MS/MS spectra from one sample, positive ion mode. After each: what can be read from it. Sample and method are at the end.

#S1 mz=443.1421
138.0915 3
188.0687 56 C9H11NNaO2+
206.1095 3
224.0565 3
246.0375 100 C10H9NNaO5+
309.0845 3
321.0964 6 C16H17O7+
341.1111 11 C16H18N2NaO5+
358.4300 3
379.0892 20
381.1198 3
383.1222 10 C18H20N2NaO6+
393.1067 3
411.1173 61 C19H20N2NaO7+
425.1322 4
443.1431 52 C20H24N2NaO8+ precursor
ID: Tentative composition C20H24N2NaO8+. This ion alone may not settle the call. RT = 167 s

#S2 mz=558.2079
96.0809 15 C6H10N+
108.0810 16 C7H10N+
110.0966 28 C7H12N+
120.0807 17 C8H10N+
124.0757 7 C7H10NO+
136.0758 15 C8H10NO+
138.0914 54 C8H12NO+
148.0756 8 C9H10NO+
160.0396 6 C9H6NO2+
166.0864 100 C9H12NO2+
204.0662 15 C11H10NO3+
219.0774 7 C11H11N2O3+
275.1029 6 C14H15N2O4+
281.0926 10 C16H13N2O3+
283.1072 9 C16H15N2O3+
293.0917 7 C17H13N2O3+
295.1079 9 C17H15N2O3+
299.1030 10 C16H15N2O4+
311.1024 12 C17H15N2O4+
325.1177 11 C18H17N2O4+
327.0976 16 C17H15N2O5+
339.0986 22 C18H15N2O5+
359.1241 19 C18H19N2O6+
371.1240 13 C19H19N2O6+
446.1695 9
464.1826 16 C25H26N3O6+
492.1770 23 C26H26N3O7+
494.1840 8
ID: Tentative composition C27H32N3O10+. RT = 171 s

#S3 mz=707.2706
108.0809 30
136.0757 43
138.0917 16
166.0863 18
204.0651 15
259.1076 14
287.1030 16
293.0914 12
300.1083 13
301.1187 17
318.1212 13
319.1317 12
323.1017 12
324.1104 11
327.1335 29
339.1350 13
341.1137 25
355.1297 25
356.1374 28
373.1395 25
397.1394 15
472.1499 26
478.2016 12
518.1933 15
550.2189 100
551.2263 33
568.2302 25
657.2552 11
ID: Low-mass fragments fit 138.0917 C8H12NO+, 136.0757 C8H10NO+, 108.0809 C7H10N+. RT = 175 s

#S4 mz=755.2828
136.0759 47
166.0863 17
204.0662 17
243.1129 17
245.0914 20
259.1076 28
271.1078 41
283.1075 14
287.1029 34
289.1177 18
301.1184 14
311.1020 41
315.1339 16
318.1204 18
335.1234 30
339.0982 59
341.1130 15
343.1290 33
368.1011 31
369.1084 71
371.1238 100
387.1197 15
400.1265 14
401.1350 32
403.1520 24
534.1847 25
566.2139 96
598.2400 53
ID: Low-mass fragments fit 136.0759 C8H10NO+. Ranked ion formulas (unconfirmed): C41H43N2O12+ (score 0.23, explains 96%). RT = 175 s

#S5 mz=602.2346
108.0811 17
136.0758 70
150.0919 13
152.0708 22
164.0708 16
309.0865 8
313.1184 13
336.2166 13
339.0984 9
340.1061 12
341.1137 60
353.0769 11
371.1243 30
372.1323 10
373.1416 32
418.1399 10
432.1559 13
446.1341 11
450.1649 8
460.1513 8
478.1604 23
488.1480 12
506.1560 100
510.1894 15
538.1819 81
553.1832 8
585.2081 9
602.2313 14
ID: Low-mass fragments fit 152.0708 C8H10NO2+, 150.0919 C9H12NO+, 136.0758 C8H10NO+, 108.0811 C7H10N+. Ranked ion formulas (unconfirmed): C29H36N3O11+ (score 0.25, explains 100%). RT = 177 s

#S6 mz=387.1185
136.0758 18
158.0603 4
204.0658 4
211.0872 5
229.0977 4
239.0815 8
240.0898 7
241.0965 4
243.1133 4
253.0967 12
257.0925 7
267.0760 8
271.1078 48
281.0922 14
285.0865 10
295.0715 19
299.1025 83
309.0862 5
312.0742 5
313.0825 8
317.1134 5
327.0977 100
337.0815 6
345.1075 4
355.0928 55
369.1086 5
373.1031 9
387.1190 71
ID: Neutral losses: CH4O to 355.0928, C2H4O2 to 327.0977. Ranked ion formulas (unconfirmed): C19H19N2O7+ (score 0.82, explains 97%). The first would be C19H18N2O7 as [M+H]+. If C19H19N2O7+: main product ions: 373.1031 C18H17N2O7+, 369.1086 C19H17N2O6+, 355.0928 C18H15N2O6+, 345.1075 C17H17N2O6+, 337.0815 C18H13N2O5+, 327.0977 C17H15N2O5+, 317.1134 C16H17N2O5+, 313.0825 C16H13N2O5+, 299.1025 C16H15N2O4+, 295.0715 C16H11N2O4+, 285.0865 C15H13N2O4+, 281.0922 C16H13N2O3+, 271.1078 C15H15N2O3+, 267.0760 C15H11N2O3+, 257.0925 C14H13N2O3+, 253.0967 C15H13N2O2+, 243.1133 C14H15N2O2+, 239.0815 C14H11N2O2+, 211.0872 C13H11N2O+, 204.0658 C11H10NO3+, 136.0758 C8H10NO+. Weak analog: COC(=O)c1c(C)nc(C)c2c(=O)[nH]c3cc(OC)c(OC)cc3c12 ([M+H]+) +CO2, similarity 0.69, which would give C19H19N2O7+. RT = 177 s

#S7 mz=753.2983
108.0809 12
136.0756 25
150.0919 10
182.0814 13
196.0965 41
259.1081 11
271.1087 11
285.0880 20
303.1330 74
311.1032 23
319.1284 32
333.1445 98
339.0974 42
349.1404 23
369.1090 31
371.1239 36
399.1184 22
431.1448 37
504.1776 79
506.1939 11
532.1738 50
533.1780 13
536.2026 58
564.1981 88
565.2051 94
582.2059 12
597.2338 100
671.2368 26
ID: Low-mass fragments fit 150.0919 C9H12NO+, 136.0756 C8H10NO+, 108.0809 C7H10N+. Ranked ion formulas (unconfirmed): C38H49N4O8S2+ (score 0.18, explains 100%). RT = 180 s

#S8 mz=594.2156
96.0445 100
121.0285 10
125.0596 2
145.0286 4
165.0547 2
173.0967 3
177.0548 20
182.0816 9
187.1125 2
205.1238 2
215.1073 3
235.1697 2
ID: Low-mass fragments fit 96.0445 C5H6NO+. Ranked ion formulas (unconfirmed): C23H36N3O15+ (score 0.24, explains 96%). RT = 180 s

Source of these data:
Organism or sample type: Cucumis melo
Mass spectrometer: Q Exactive
Material: leaf 6
Treatment: Pseudomonas 3610
Dataset: bacterized plants
MassIVE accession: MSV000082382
